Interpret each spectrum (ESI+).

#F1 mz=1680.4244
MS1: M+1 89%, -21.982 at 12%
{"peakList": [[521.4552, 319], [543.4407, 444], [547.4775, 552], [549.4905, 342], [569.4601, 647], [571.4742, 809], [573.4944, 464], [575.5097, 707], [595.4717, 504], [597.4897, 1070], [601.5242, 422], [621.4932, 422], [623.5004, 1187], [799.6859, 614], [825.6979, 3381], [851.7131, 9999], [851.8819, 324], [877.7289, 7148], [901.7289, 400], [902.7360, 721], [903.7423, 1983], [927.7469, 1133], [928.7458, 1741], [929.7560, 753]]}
Ion formula C106H192NaO12+; adduct and structure open. This ion alone may not settle the call. Much of the strong signal is not assigned to this ion. RT 20.4 min. Collision energy 27.5.

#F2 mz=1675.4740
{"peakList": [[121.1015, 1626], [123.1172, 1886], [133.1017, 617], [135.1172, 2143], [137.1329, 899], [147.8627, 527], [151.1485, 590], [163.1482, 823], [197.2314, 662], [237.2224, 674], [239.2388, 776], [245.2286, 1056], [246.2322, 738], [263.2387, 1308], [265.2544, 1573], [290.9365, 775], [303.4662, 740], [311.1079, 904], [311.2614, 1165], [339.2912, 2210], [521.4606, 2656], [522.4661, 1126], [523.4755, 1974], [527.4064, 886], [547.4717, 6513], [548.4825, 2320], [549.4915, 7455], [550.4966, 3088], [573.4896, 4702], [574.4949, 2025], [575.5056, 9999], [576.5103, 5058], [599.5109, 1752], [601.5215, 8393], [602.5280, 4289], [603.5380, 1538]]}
Ion formula C106H196NO12+; adduct and structure open. This ion alone may not settle the call. Much of the strong signal is not assigned to this ion. RT 20.4 min. Collision energy 27.5.

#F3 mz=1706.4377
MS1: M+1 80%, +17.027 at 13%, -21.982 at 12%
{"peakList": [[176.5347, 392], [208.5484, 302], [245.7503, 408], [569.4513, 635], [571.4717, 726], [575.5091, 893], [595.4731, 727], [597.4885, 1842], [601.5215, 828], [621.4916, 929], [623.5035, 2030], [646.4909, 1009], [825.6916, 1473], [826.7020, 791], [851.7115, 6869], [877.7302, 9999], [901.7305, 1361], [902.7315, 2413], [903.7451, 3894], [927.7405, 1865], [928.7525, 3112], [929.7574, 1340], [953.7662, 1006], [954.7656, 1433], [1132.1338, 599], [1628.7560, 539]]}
Best ion formula, uncertain: C110H193O12+. This ion alone may not settle the call. Much of the strong signal is not assigned to this ion. RT 20.4 min. Collision energy 27.5.

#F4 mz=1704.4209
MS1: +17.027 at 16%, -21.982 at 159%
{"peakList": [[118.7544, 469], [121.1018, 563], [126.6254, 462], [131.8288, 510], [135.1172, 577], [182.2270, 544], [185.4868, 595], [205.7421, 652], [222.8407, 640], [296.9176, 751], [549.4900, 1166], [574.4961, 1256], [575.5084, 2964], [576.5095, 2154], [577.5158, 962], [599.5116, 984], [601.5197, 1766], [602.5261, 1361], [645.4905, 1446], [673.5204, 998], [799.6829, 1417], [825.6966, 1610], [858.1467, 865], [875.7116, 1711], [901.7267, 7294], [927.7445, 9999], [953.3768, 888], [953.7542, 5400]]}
Best ion formula, uncertain: C108H192NaO12+. This ion alone may not settle the call. Much of the strong signal is not assigned to this ion. RT 20.4 min. Collision energy 27.5.

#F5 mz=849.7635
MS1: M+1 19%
{"peakList": [[67.0546, 4406, "C5H7+"], [69.0701, 3930, "C5H9+"], [71.0859, 4152, "C5H11+"], [81.0702, 9999, "C6H9+"], [82.0735, 3003], [83.0858, 4992, "C6H11+"], [84.0894, 1664], [85.1015, 3469, "C6H13+"], [91.9488, 1496], [93.0703, 1842, "C7H9+"], [95.0858, 9296, "C7H11+"], [96.0894, 3203], [97.1014, 3654, "C7H13+"], [98.1051, 2348], [107.0862, 1719, "C8H11+"], [109.1016, 5600, "C8H13+"], [110.1049, 2629], [111.1171, 2064, "C8H15+"], [121.1016, 3913, "C9H13+"], [122.1050, 1741], [123.1173, 2717, "C9H15+"], [135.1175, 2198, "C10H15+"], [136.1209, 2071], [137.1328, 2084, "C10H17+"], [150.1366, 1479], [548.4769, 1470], [549.4803, 5756], [550.4886, 6689, "C34H64NO4+"], [551.4976, 6284], [552.4977, 5102, "C34H66NO4+"], [575.4952, 2788], [576.5049, 4431, "C36H66NO4+"], [577.5098, 4445], [578.5127, 4123, "C36H68NO4+"], [603.5262, 2885], [604.5327, 3725, "C38H70NO4+"]]}
Best ion formula, uncertain: C52H101N2O6+. This ion alone may not settle the call. Confidence 0.90. RT 20.4 min. Collision energy 27.5.

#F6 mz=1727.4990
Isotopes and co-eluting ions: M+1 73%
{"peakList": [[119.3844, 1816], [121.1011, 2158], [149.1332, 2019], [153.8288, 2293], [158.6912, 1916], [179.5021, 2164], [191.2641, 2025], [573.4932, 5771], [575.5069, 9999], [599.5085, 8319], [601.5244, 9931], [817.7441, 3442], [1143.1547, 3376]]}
Best ion formula, uncertain: C110H200NO12+. This ion alone may not settle the call. Much of the strong signal is not assigned to this ion. RT 20.4 min. Collision energy 27.5.

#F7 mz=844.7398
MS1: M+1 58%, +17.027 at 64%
{"peakList": [[71.0859, 2676, "C5H11+"], [81.0700, 5131, "C6H9+"], [83.0858, 4013, "C6H11+"], [85.1012, 2157, "C6H13+"], [91.9518, 9999], [95.0859, 5815, "C7H11+"], [107.0863, 1598, "C8H11+"], [109.1016, 3276, "C8H13+"], [121.1018, 2408, "C9H13+"], [137.1327, 2206, "C10H17+"], [203.1797, 2602, "C15H23+"], [225.7892, 2020], [233.1910, 2042, "C16H25O+"], [331.7519, 1739], [523.4696, 3142, "C33H63O4+"], [577.5222, 8647, "C37H69O4+"]]}
Ion formula C53H98NO6+; adduct and structure open. Class: Glycerolipids. Confidence 0.99. RT 20.4 min. Collision energy 27.5.

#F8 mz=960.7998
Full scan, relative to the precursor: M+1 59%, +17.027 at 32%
{"peakList": [[67.0546, 3442, "C5H7+"], [69.0701, 2505, "C5H9+"], [79.0546, 2356, "C6H7+"], [81.0703, 6093, "C6H9+"], [83.0861, 2090, "C6H11+"], [91.0547, 1778, "C7H7+"], [91.9487, 9999], [91.9549, 5151], [93.0703, 4650, "C7H9+"], [95.0859, 4738, "C7H11+"], [97.1018, 1894, "C7H13+"], [107.0860, 2040, "C8H11+"], [109.1019, 5331, "C8H13+"], [121.1014, 4646, "C9H13+"], [135.1176, 4235, "C10H15+"], [145.1022, 2398, "C11H13+"], [149.1343, 1592, "C11H17+"], [160.9296, 1736], [173.1343, 1903, "C13H17+"], [193.1966, 1759, "C14H25+"], [203.1772, 1534], [205.1953, 1608, "C15H25+"], [235.2623, 1526], [265.2516, 2297, "C18H33O+"], [339.2903, 4504, "C21H39O3+"], [358.2813, 1714], [528.4641, 1980, "C31H62NO5+"], [613.5191, 3374, "C40H69O4+"], [624.5250, 1730, "C37H70NO6+"], [632.6356, 3913, "C42H82NO2+"], [651.5278, 2279]]}
Best ion formula, uncertain: C62H106NO6+. Confidence 0.74. RT 20.4 min. Collision energy 27.5.

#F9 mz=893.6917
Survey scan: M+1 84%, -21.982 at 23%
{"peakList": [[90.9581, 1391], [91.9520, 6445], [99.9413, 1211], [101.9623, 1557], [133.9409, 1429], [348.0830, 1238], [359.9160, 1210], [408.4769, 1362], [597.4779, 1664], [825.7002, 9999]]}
Best ion formula, uncertain: C55H98KO6+. This ion alone may not settle the call. Much of the strong signal is not assigned to this ion. RT 20.4 min. Collision energy 27.5.

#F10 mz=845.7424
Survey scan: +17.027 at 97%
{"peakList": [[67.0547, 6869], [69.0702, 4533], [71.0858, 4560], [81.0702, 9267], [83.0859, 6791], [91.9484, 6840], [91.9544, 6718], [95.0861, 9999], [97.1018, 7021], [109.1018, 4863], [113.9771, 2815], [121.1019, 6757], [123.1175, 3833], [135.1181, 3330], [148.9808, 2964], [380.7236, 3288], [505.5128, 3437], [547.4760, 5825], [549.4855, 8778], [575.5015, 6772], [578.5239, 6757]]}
Best ion formula, uncertain: C53H98NO6+. RT 20.4 min. Collision energy 27.5.

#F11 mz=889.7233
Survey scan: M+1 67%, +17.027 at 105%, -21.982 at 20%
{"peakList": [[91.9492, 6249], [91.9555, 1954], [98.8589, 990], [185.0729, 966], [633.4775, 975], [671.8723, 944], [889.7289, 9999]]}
Ion formula C56H98NaO6+; adduct and structure open. This ion alone may not settle the call. RT 20.5 min. Collision energy 27.5.

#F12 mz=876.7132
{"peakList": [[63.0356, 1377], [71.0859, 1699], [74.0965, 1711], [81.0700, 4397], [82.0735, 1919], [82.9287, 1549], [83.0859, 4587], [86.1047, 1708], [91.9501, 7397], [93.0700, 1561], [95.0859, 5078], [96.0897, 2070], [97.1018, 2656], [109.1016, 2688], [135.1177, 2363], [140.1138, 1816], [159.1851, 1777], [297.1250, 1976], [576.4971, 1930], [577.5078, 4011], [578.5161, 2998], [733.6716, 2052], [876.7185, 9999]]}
Fragments with one fitting formula: 159.1851 C9H23N2+, 135.1177 C10H15+, 109.1016 C8H13+, 97.1018 C7H13+, 95.0859 C7H11+, 83.0859 C6H11+, 74.0965 C4H12N+, 71.0859 C5H11+. The spectrum may be mixed. RT 20.5 min. Collision energy 27.5.

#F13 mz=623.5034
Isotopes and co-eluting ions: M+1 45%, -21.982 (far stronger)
{"peakList": [[55.0546, 2187, "C4H7+"], [57.0704, 5532, "C4H9+"], [67.0546, 4799, "C5H7+"], [71.0859, 2450, "C5H11+"], [73.0545, 1911], [79.0545, 2951, "C6H7+"], [81.0702, 4702, "C6H9+"], [83.0856, 3908, "C6H11+"], [85.1016, 3176, "C6H13+"], [91.0547, 5268, "C7H7+"], [91.9512, 9999], [93.0707, 2193, "C7H9+"], [95.0860, 3952, "C7H11+"], [97.1017, 2099, "C7H13+"], [105.0704, 2680, "C8H9+"], [107.0858, 2401, "C8H11+"], [109.1018, 4931, "C8H13+"], [121.1019, 2324, "C9H13+"], [123.1169, 2062, "C9H15+"], [131.0859, 3698, "C10H11+"], [145.1015, 2232, "C11H13+"], [157.1005, 2076, "C12H13+"], [159.1172, 2450, "C12H15+"], [182.8278, 2436], [291.9527, 2502], [323.9218, 2044], [490.5378, 2303], [623.5031, 3759, "C41H67O4+ (precursor)"]]}
Ion formula C41H67O4+; adduct and structure open. Class: Glycerolipids. This scan alone may not settle the call. Confidence 0.95. RT 20.5 min. Collision energy 27.5.

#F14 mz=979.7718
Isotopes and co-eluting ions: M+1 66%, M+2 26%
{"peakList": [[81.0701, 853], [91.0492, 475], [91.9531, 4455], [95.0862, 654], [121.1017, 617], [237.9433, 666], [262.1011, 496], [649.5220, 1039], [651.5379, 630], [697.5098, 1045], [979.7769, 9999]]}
Best ion formula, uncertain: C63H104NaO6+. This scan alone may not settle the call. RT 20.5 min. Collision energy 27.5.

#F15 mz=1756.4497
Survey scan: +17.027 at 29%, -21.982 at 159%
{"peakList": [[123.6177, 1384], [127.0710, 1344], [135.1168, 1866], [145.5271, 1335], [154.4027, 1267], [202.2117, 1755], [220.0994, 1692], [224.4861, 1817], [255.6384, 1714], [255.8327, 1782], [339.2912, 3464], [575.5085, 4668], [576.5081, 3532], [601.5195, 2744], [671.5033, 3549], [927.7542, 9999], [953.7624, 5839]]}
Best ion formula, uncertain: C112H196NaO12+. This ion alone may not settle the call. Much of the strong signal is not assigned to this ion. RT 20.5 min. Collision energy 27.5.

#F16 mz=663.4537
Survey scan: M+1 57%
{"peakList": [[91.9507, 2556], [119.0886, 873], [294.2147, 835], [409.7073, 860], [439.2041, 2741, "C26H32O4P+"], [495.2667, 9999, "C30H40O4P+"], [551.3329, 3972, "C34H48O4P+"], [607.8423, 731], [650.7883, 798]]}
Likely Tris(2,4-di-tert-butylphenyl)phosphate, CC(C)(C)c1ccc(OP(=O)(Oc2ccc(C(C)(C)C)cc2C(C)(C)C)Oc2ccc(C(C)(C)C)cc2C(C)(C)C)c(C(C)(C)C)c1 or a close isomer (C42H63O4P, [M+H]+). Confidence 0.85. RT 20.5 min. Collision energy 27.5.
Candidates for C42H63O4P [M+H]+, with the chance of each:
Tris(2,4-di-tert-butylphenyl)phosphate, CC(C)(C)c1ccc(OP(=O)(Oc2ccc(C(C)(C)C)cc2C(C)(C)C)Oc2ccc(C(C)(C)C)cc2C(C)(C)C)c(C(C)(C)C)c1, p=38%
tris(3,5-ditert-butylphenyl) phosphate, CC(C)(C)c1cc(OP(=O)(Oc2cc(C(C)(C)C)cc(C(C)(C)C)c2)Oc2cc(C(C)(C)C)cc(C(C)(C)C)c2)cc(C(C)(C)C)c1, p=4%
not listed, p=58%

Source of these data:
Organism: Mus musculus
MS platform: Thermo Q Exactive Orbitrap
Treatment: vehicle
Medium: linoleic acid-enriched diet
Material: blood plasma
Run details: chromatography: Reversed phase; Thermo Acclaim C30 (150 x 2.1mm,3um); sample source: Plasma; diet: LA
Dataset: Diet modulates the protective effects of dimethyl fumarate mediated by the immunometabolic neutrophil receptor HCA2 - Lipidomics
